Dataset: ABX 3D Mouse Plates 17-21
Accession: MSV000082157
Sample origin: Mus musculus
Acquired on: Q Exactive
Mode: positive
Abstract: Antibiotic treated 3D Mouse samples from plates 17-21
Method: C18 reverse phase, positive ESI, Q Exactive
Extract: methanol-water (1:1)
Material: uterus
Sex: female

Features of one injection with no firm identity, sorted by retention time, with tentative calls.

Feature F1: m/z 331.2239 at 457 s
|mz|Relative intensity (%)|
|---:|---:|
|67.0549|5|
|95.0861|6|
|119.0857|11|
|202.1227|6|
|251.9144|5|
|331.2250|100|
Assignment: A weak lead: FA 18:3;O methyl ester, C19H32O3, [M+Na]+. Another ion of the same compound would help confirm this. (p = 0.59)

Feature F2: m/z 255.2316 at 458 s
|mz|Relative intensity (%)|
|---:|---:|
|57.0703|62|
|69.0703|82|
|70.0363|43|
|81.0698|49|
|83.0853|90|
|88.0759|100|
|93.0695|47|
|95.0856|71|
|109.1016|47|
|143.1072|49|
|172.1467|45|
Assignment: Composition C16H31O2+; not identified further. (p = 0.99)

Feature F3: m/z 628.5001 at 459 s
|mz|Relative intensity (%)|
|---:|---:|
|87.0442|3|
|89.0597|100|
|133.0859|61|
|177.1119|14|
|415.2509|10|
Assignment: [M+NH4]+ of C32H66O10; a weak lead is CCCCCCCCCCCCCCOCCOCCOCCOCCOCCOCCOCCOCCOCCO or something close to it. Likely class: Organooxygen compounds. (p = 0.66).
Candidates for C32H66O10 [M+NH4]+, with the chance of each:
  CCCCCCCCCCCCCCOCCOCCOCCOCCOCCOCCOCCOCCOCCO: 66%
  not listed: 34%
